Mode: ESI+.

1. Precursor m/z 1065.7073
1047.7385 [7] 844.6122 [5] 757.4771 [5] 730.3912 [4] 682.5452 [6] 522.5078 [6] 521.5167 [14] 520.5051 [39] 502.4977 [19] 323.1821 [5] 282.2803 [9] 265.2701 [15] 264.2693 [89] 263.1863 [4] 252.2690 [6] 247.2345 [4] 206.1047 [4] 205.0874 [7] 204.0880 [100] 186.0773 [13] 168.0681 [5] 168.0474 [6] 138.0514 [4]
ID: Peaks explained: 502.4977 C34H64NO+, 282.2803 C18H36NO+, 264.2693 C18H34N+. Ion formula C54H101N2O18+; adduct and structure open. Retention time: 13.8 min.

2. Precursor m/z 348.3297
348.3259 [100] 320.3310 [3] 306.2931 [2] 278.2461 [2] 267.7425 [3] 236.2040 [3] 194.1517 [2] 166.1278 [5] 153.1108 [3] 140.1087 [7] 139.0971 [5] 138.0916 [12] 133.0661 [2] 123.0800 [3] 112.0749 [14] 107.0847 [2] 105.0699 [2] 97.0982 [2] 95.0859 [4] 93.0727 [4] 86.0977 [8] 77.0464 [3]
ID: Assigned ions: 320.3310 C22H42N+, 138.0916 C8H12NO+, 112.0749 C6H10NO+, 95.0859 C7H11+. Ion formula probably C23H42NO+. Retention time: 13.5 min.

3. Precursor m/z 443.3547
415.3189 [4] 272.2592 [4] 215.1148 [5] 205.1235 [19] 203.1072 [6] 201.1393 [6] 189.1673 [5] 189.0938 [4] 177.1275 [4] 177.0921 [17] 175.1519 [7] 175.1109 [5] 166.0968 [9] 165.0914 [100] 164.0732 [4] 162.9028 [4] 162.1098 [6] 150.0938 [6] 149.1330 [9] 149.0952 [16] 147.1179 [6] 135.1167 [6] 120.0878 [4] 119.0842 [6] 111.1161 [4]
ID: Fragments: 165.0914 C10H13O2+, 149.1330 C11H17+, 149.0952 C10H13O+. Likely formula C29H46O3 ([M+H]+, ion C29H47O3+). Class: Prenol lipids. Retention time: 13.4 min.

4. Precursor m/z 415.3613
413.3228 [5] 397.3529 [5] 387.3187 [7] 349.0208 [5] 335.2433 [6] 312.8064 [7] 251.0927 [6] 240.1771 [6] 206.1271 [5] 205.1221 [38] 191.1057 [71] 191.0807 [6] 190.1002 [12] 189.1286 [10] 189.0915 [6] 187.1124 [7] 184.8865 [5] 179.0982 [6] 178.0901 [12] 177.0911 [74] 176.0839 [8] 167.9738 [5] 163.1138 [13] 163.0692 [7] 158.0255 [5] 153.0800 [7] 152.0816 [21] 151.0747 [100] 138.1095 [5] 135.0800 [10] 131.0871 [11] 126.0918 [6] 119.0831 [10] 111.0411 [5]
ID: Ion formula probably C28H47O2+. Class: Prenol lipids. This scan alone may not settle the call. Retention time: 13.9 min.
Possible structures for C28H46O2 [M+H]+ (probability): CC(C)=CCCC(C)CCCC(C)CCCC1(C)CCc2cc(O)c(C)c(C)c2O1 (0.20); CC(C)=CCCC(C)CCCC(C)CCCC1(C)CCc2c(C)c(O)cc(C)c2O1 (0.09); not listed (0.71)

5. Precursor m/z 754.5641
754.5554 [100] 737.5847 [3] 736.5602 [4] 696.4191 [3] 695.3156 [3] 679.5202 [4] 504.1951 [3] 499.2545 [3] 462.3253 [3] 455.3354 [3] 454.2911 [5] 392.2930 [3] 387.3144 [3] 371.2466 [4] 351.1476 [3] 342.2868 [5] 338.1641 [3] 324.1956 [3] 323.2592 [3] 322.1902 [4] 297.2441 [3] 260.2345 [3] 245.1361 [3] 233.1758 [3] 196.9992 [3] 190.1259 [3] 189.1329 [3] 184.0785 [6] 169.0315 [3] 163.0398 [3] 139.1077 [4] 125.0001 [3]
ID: Ion formula probably C44H77NNaO7+. This ion alone may not settle the call. Retention time: 13.8 min.

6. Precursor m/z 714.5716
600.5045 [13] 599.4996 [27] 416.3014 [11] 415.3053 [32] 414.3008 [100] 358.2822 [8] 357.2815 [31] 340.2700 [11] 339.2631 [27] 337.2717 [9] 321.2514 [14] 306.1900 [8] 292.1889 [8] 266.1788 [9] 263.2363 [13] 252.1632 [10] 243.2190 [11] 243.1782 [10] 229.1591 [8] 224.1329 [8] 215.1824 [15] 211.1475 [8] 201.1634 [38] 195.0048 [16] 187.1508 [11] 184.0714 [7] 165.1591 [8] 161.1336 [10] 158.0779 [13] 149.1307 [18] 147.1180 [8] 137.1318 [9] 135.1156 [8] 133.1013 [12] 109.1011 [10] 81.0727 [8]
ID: Main product ions: 414.3008 C26H40NO3+, 263.2363 C18H31O+, 201.1634 C15H21+, 133.1013 C10H13+. Ion formula probably C44H76NO6+. Retention time: 13.4 min.

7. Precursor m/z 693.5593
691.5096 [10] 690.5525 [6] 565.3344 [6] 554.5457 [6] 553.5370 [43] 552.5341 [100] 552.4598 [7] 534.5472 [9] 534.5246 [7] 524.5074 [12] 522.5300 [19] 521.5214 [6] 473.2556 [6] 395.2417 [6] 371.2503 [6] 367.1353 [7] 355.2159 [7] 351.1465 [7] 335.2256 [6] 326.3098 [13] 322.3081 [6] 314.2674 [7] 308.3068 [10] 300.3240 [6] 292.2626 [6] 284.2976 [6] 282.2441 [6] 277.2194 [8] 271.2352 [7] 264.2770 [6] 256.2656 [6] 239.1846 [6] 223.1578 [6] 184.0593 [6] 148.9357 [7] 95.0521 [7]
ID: Probably PE-Cer 35:0;O3, C37H77N2O7P, as [M+H]+. This scan alone may not settle the call. Retention time: 13.9 min.

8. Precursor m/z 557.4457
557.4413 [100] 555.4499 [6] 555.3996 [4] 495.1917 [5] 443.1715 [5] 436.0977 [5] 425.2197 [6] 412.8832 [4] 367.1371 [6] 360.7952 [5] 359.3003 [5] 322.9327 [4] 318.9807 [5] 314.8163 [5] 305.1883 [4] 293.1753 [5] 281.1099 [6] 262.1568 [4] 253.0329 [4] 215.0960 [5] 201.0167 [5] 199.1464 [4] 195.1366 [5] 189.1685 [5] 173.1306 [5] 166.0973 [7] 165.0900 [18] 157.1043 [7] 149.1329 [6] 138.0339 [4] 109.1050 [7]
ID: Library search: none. Formula: undetermined. Fragments with one fitting formula: 166.0973 C8H12N3O+, 149.1329 C11H17+. Retention time: 14.1 min.

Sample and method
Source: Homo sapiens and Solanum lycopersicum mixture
Mass spectrometer: maXis
Study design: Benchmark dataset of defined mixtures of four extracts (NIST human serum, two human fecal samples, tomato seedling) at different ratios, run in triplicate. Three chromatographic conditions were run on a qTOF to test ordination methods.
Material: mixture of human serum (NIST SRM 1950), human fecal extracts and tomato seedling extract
Extract: 70/30 methanol/water, SPE Oasis HLB
Serum percent: 25
Study: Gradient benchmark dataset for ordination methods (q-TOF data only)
